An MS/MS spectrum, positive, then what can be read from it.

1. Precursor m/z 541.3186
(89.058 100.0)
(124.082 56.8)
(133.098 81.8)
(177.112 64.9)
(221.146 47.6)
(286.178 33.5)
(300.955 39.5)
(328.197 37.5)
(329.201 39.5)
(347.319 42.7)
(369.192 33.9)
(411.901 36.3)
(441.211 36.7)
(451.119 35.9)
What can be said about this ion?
Tentative composition C25H49O12+. This ion alone may not settle the call. Much of the strong signal is not assigned to this ion. Retention time: 3.8 min.

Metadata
Organism: Homo sapiens
Acquired on: maXis
Preparation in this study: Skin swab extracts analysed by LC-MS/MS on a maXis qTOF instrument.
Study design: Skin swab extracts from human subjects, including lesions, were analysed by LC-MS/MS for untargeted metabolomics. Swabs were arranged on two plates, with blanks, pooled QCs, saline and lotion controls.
Material: skin swab extract
Dataset: skin swabs
